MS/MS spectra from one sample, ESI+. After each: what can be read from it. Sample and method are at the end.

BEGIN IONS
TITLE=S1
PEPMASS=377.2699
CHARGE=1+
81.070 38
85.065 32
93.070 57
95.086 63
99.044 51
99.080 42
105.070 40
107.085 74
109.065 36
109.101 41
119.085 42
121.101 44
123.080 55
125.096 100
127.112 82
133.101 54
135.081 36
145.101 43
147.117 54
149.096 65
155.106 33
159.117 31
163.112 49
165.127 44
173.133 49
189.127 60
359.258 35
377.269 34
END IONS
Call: Ion formula probably C23H37O4+. This scan alone may not settle the call. (p = 0.70). Observed at 4.7 min.
Peak assignments: 81.070 = C6H9+; 85.065 = C5H9O+; 93.070 = C7H9+; 95.086 = C7H11+; 99.044 = C5H7O2+; 99.080 = C6H11O+; 105.070 = C8H9+; 107.085 = C8H11+; 109.065 = C7H9O+; 109.101 = C8H13+; 119.085 = C9H11+; 127.112 = C8H15O+; 133.101 = C10H13+; 145.101 = C11H13+; 147.117 = C11H15+; 149.096 = C10H13O+; 155.106 = C9H15O2+; 159.117 = C12H15+; 163.112 = C11H15O+; 165.127 = C11H17O+; 173.133 = C13H17+; 189.127 = C13H17O+; 359.258 = C23H35O3+; 377.269 = C23H37O4+ precursor

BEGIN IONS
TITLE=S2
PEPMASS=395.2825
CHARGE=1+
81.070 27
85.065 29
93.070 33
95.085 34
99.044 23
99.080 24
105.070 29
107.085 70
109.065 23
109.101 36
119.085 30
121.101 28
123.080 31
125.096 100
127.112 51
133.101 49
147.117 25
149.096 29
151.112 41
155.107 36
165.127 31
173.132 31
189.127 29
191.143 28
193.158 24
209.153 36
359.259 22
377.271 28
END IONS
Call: Ranked ion formulas (unconfirmed): C20H43O5S+ (100% of fragment height). Top candidate: [M+H]+ of C20H42O5S. If C20H43O5S+: fragment formulas: 377.271 C20H41O4S+, 209.153 C13H21O2+, 193.158 C13H21O+, 191.143 C13H19O+, 189.127 C13H17O+, 173.132 C13H17+, 165.127 C11H17O+, 155.107 C9H15O2+, 151.112 C10H15O+, 149.096 C10H13O+, 147.117 C11H15+, 133.101 C10H13+, 127.112 C8H15O+, 119.085 C9H11+, 109.101 C8H13+, 109.065 C7H9O+, 107.085 C8H11+, 105.070 C8H9+, 99.080 C6H11O+, 99.044 C5H7O2+, 95.085 C7H11+, 93.070 C7H9+, 85.065 C5H9O+, 81.070 C6H9+. Observed at 4.6 min.

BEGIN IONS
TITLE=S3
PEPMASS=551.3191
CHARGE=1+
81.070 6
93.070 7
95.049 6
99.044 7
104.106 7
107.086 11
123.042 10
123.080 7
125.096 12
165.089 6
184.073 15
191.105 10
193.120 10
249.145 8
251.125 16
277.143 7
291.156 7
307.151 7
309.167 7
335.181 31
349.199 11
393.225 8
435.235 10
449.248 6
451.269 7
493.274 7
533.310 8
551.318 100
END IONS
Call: Neutral losses: H2O to 533.310. Low-mass fragments fit 107.086 C8H11+, 104.106 C5H14NO+, 99.044 C5H7O2+, 95.049 C6H7O+, 93.070 C7H9+, 81.070 C6H9+. Commonly read as 104.106 (choline), though other structures fit. Observed at 4.5 min.

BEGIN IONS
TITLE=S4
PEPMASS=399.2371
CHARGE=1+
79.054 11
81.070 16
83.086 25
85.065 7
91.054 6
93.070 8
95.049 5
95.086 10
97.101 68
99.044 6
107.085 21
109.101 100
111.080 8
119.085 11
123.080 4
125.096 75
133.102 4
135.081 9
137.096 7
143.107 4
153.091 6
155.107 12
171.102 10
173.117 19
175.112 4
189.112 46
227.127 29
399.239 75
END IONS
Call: C21H35O7+; most likely C21H34O7 as [M+H]+. No structure assigned. (p = 0.74). Observed at 4.6 min.
Peak assignments: 79.054 = C6H7+; 81.070 = C6H9+; 83.086 = C6H11+; 85.065 = C5H9O+; 91.054 = C7H7+; 93.070 = C7H9+; 95.049 = C6H7O+; 95.086 = C7H11+; 97.101 = C7H13+; 99.044 = C5H7O2+; 107.085 = C8H11+; 109.101 = C8H13+; 111.080 = C7H11O+; 119.085 = C9H11+; 133.102 = C10H13+; 137.096 = C9H13O+; 153.091 = C9H13O2+; 155.107 = C9H15O2+; 171.102 = C9H15O3+; 173.117 = C9H17O3+; 175.112 = C12H15O+; 189.112 = C9H17O4+; 227.127 = C12H19O4+; 399.239 = C21H35O7+ precursor

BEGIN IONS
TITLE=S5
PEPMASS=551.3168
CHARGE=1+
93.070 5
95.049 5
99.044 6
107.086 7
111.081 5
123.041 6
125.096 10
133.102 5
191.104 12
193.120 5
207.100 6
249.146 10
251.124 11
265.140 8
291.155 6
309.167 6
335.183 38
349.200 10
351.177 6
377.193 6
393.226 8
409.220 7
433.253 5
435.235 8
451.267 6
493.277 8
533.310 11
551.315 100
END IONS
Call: Low-mass fragments fit 133.102 C10H13+, 111.081 C7H11O+, 107.086 C8H11+, 99.044 C5H7O2+, 95.049 C6H7O+, 93.070 C7H9+. Ranked ion formulas (unconfirmed): C28H48NaO9+ (95% of fragment height). Observed at 4.4 min.

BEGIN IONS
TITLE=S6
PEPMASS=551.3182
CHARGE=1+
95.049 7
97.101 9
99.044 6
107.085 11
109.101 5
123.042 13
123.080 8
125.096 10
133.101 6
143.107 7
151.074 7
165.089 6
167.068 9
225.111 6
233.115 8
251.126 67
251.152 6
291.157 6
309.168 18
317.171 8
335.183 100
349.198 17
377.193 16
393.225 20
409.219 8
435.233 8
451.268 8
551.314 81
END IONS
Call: Low-mass fragments fit 143.107 C8H15O2+, 133.101 C10H13+, 109.101 C8H13+, 107.085 C8H11+, 99.044 C5H7O2+, 97.101 C7H13+, 95.049 C6H7O+. Ranked ion formulas (unconfirmed): C28H48NaO9+ (100% of fragment height). Observed at 4.7 min.

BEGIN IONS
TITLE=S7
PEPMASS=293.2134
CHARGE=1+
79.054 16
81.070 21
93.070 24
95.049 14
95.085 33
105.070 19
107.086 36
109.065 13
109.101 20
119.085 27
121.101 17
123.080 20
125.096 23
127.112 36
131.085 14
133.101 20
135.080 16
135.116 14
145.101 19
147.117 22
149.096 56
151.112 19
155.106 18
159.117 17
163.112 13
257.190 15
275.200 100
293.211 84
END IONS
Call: Low-mass fragments fit 93.070 C7H9+, 81.070 C6H9+, 79.054 C6H7+. Observed at 4.6 min.

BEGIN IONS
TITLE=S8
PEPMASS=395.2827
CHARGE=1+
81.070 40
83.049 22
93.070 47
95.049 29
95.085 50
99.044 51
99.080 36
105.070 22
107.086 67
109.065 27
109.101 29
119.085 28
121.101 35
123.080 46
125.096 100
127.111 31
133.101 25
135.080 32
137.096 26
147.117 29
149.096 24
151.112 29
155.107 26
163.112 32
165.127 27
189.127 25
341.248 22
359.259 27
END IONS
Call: Low-mass fragments fit 163.112 C11H15O+, 155.107 C9H15O2+, 151.112 C10H15O+, 147.117 C11H15+, 137.096 C9H13O+, 133.101 C10H13+, 127.111 C8H15O+, 119.085 C9H11+, 109.101 C8H13+, 109.065 C7H9O+, 107.086 C8H11+, 105.070 C8H9+, 99.080 C6H11O+, 99.044 C5H7O2+, 95.085 C7H11+, 95.049 C6H7O+, 93.070 C7H9+, 83.049 C5H7O+, 81.070 C6H9+. Ranked ion formulas (unconfirmed): C20H43O5S+ (96% of fragment height). Observed at 4.8 min.

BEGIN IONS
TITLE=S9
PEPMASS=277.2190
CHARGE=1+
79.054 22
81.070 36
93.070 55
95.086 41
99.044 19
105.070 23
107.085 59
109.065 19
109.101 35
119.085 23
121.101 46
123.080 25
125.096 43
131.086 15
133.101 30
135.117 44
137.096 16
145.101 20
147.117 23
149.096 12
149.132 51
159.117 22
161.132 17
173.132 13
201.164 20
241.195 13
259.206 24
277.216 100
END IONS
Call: Ion formula probably C18H29O2+. (p = 0.80). Observed at 4.6 min.
Peak assignments: 79.054 = C6H7+; 81.070 = C6H9+; 93.070 = C7H9+; 95.086 = C7H11+; 99.044 = C5H7O2+; 105.070 = C8H9+; 107.085 = C8H11+; 109.065 = C7H9O+; 109.101 = C8H13+; 119.085 = C9H11+; 131.086 = C10H11+; 133.101 = C10H13+; 135.117 = C10H15+; 137.096 = C9H13O+; 145.101 = C11H13+; 147.117 = C11H15+; 149.096 = C10H13O+; 149.132 = C11H17+; 159.117 = C12H15+; 161.132 = C12H17+; 173.132 = C13H17+; 201.164 = C15H21+; 241.195 = C18H25+; 259.206 = C18H27O+; 277.216 = C18H29O2+ precursor

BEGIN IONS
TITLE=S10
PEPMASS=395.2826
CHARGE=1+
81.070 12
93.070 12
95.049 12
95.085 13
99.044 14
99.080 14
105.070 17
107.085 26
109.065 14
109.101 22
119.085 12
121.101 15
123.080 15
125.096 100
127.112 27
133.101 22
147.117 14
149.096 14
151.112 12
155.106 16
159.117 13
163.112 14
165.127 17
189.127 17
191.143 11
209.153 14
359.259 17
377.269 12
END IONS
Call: Low-mass fragments fit 165.127 C11H17O+, 163.112 C11H15O+, 159.117 C12H15+, 151.112 C10H15O+, 149.096 C10H13O+, 147.117 C11H15+, 133.101 C10H13+, 127.112 C8H15O+, 119.085 C9H11+, 109.101 C8H13+, 109.065 C7H9O+, 107.085 C8H11+, 105.070 C8H9+, 99.080 C6H11O+, 99.044 C5H7O2+, 95.085 C7H11+, 95.049 C6H7O+, 93.070 C7H9+, 81.070 C6H9+. Ranked ion formulas (unconfirmed): C20H43O5S+ (95% of fragment height). Observed at 4.7 min.

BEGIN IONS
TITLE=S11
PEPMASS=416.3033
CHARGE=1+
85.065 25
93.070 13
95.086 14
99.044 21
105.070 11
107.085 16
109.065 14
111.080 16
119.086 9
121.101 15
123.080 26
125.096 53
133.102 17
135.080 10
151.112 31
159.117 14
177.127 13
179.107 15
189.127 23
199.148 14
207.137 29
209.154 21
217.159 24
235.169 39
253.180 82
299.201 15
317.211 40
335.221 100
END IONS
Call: Low-mass fragments fit 159.117 C12H15+, 151.112 C10H15O+, 133.102 C10H13+, 119.086 C9H11+, 111.080 C7H11O+, 109.065 C7H9O+, 107.085 C8H11+, 105.070 C8H9+, 99.044 C5H7O2+, 95.086 C7H11+, 93.070 C7H9+, 85.065 C5H9O+. Observed at 4.8 min.

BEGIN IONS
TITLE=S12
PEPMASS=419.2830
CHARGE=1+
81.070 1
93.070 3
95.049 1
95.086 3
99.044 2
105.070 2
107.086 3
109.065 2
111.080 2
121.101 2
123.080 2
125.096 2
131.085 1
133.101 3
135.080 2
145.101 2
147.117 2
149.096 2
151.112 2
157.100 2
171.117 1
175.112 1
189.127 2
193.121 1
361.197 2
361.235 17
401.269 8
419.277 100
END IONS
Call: Low-mass fragments fit 171.117 C13H15+, 157.100 C12H13+, 151.112 C10H15O+, 149.096 C10H13O+, 147.117 C11H15+, 145.101 C11H13+, 133.101 C10H13+, 131.085 C10H11+, 111.080 C7H11O+, 109.065 C7H9O+, 107.086 C8H11+, 105.070 C8H9+, 99.044 C5H7O2+, 95.086 C7H11+, 95.049 C6H7O+, 93.070 C7H9+, 81.070 C6H9+. Observed at 4.6 min.

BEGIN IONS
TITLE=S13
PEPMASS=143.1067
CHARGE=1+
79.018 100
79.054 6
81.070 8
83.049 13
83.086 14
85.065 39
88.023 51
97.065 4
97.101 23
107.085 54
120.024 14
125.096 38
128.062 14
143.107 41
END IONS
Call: C8H15O2+; most likely C8H14O2 as [M+H]+. No structure assigned. (p = 0.90). Observed at 4.5 min.
Peak assignments: 79.054 = C6H7+; 81.070 = C6H9+; 83.049 = C5H7O+; 83.086 = C6H11+; 85.065 = C5H9O+; 97.065 = C6H9O+; 97.101 = C7H13+; 107.085 = C8H11+; 143.107 = C8H15O2+ precursor
Possible structures for C8H14O2 [M+H]+ (probability): octane-2,7-dione, CC(=O)CCCCC(C)=O, p=0.08; 3-methylheptane-2,6-dione, CC(=O)CCC(C)C(C)=O, p=0.04; 2-methyl-6-oxoheptanal, CC(=O)CCCC(C)C=O, p=0.03; not listed, p=0.85

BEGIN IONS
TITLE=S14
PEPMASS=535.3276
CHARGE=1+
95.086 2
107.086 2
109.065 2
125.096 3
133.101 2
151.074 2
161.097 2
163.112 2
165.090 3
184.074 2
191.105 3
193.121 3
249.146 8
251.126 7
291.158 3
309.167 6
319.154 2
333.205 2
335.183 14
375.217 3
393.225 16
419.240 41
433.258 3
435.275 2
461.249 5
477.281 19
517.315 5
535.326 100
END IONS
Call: Neutral losses: H2O to 517.315. Low-mass fragments fit 109.065 C7H9O+, 107.086 C8H11+. Observed at 4.6 min.

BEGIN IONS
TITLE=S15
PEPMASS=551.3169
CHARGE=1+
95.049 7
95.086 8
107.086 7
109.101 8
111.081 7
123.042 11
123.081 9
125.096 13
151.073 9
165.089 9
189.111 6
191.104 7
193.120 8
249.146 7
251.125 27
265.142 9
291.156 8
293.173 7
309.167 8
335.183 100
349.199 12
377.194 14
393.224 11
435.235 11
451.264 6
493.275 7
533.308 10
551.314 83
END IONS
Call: Low-mass fragments fit 111.081 C7H11O+, 109.101 C8H13+, 107.086 C8H11+, 95.086 C7H11+, 95.049 C6H7O+. Ranked ion formulas (unconfirmed): C28H48NaO9+ (100% of fragment height). Observed at 4.5 min.

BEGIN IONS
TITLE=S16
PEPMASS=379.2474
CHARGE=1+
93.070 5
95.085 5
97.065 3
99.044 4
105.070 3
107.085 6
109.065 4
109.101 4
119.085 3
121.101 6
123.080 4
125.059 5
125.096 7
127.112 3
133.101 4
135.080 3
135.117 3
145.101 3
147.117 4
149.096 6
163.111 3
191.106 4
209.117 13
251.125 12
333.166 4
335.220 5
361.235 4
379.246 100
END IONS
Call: C22H35O5+; most likely C22H34O5 as [M+H]+. No structure assigned. (p = 0.81). Observed at 4.5 min.
Peak assignments: 93.070 = C7H9+; 95.085 = C7H11+; 97.065 = C6H9O+; 99.044 = C5H7O2+; 105.070 = C8H9+; 107.085 = C8H11+; 109.065 = C7H9O+; 109.101 = C8H13+; 119.085 = C9H11+; 125.059 = C7H9O2+; 127.112 = C8H15O+; 133.101 = C10H13+; 135.117 = C10H15+; 145.101 = C11H13+; 147.117 = C11H15+; 149.096 = C10H13O+; 163.111 = C11H15O+; 191.106 = C12H15O2+; 209.117 = C12H17O3+; 379.246 = C22H35O5+ precursor

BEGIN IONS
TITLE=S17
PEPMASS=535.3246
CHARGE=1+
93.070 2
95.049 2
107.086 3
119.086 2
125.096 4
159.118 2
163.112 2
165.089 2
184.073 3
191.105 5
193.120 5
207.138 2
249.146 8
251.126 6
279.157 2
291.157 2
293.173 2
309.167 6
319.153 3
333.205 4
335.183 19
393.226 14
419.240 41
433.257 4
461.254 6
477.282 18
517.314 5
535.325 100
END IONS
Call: Ion formula probably C30H47O8+. This scan alone may not settle the call. Observed at 4.7 min.

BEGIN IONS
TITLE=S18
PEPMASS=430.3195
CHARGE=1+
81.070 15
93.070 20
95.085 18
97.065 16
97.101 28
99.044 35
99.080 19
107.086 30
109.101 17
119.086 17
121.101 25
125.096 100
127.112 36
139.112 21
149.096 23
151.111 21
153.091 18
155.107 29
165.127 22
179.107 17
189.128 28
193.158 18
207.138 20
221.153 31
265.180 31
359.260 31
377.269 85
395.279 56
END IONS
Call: Low-mass fragments fit 165.127 C11H17O+, 155.107 C9H15O2+, 151.111 C10H15O+, 149.096 C10H13O+, 139.112 C9H15O+, 127.112 C8H15O+, 119.086 C9H11+, 109.101 C8H13+, 107.086 C8H11+, 99.080 C6H11O+, 99.044 C5H7O2+, 97.101 C7H13+, 97.065 C6H9O+, 95.085 C7H11+, 93.070 C7H9+, 81.070 C6H9+. Observed at 4.5 min.

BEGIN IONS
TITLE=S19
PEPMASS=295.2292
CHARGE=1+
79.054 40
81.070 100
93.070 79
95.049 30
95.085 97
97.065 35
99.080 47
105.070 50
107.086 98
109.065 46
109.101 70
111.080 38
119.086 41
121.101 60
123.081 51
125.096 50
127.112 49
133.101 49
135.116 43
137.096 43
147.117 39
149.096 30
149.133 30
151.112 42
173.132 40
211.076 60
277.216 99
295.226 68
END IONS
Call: Ion formula probably C18H31O3+. (p = 0.80). Observed at 4.6 min.
Peak assignments: 79.054 = C6H7+; 81.070 = C6H9+; 93.070 = C7H9+; 95.049 = C6H7O+; 95.085 = C7H11+; 97.065 = C6H9O+; 99.080 = C6H11O+; 105.070 = C8H9+; 107.086 = C8H11+; 109.065 = C7H9O+; 109.101 = C8H13+; 111.080 = C7H11O+; 119.086 = C9H11+; 127.112 = C8H15O+; 133.101 = C10H13+; 135.116 = C10H15+; 137.096 = C9H13O+; 147.117 = C11H15+; 149.096 = C10H13O+; 149.133 = C11H17+; 151.112 = C10H15O+; 277.216 = C18H29O2+; 295.226 = C18H31O3+ precursor

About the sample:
Species named by the depositors: Homo sapiens
MS platform: Q Exactive
Study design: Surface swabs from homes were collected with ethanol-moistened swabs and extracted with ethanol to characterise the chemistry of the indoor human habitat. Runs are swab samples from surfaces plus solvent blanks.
Setting: house
Extract: ethanol
Material: surface swab
Title: Homechem LCMS data
